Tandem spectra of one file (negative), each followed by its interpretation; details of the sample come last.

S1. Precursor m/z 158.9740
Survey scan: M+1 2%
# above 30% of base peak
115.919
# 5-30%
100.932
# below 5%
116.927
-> Reads as inorganic or metal-containing ion. Observed at 705 s. Energy setting: 30.

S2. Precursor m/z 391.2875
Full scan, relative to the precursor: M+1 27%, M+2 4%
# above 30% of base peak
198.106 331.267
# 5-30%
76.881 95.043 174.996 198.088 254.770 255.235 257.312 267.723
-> Precursor loses C2H4O2 to 331.267. Best ion formula, uncertain: C21H43O4S-. This scan alone may not settle the call. Observed at 704 s. Energy setting: 30.

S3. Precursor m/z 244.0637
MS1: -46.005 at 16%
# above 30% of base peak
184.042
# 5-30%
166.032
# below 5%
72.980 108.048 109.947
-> Precursor loses C2H4O2 to 184.042. Peaks explained: 184.042 C8H10NO2S-, 166.032 C8H8NOS-. Best ion formula, uncertain: C10H14NO4S-. Observed at 703 s. Energy setting: 30.

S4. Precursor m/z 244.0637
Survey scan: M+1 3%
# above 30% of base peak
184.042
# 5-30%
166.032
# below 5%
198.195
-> Precursor loses C2H4O2 to 184.042. Best ion formula, uncertain: C10H14NO4S-. This scan alone may not settle the call. Observed at 706 s. Energy setting: 30.

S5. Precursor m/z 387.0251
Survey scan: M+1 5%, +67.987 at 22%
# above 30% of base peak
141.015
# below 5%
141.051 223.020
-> Reads as salt cluster ion (C10H15O10Na4-). Observed at 704 s. Energy setting: 30.

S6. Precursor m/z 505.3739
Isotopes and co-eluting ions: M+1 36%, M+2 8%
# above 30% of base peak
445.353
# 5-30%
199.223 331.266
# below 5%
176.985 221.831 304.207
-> Precursor loses C2H4O2 to 445.353. Best ion formula, uncertain: C27H53O8-. This scan alone may not settle the call. Observed at 704 s. Energy setting: 30.

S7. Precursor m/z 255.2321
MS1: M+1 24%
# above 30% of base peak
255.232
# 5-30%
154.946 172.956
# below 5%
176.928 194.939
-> Best ion formula, uncertain: C16H31O2-. Observed at 705 s. Energy setting: 30.

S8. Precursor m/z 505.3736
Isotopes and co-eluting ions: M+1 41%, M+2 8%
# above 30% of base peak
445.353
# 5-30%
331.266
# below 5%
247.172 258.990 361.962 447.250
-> Precursor loses C2H4O2 to 445.353. Best ion formula, uncertain: C27H53O8-. Observed at 706 s. Energy setting: 30.

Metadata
Organism or sample type: Homo sapiens
Mass spectrometer: Thermo Q Exactive Plus Orbitrap
Preparation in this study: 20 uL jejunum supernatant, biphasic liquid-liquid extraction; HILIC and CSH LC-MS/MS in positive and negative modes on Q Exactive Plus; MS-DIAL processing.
Material: jejunum lumen supernatant
Time: time point 18
Method: CSH, negative mode
This injection: factor: Time point 18
Title: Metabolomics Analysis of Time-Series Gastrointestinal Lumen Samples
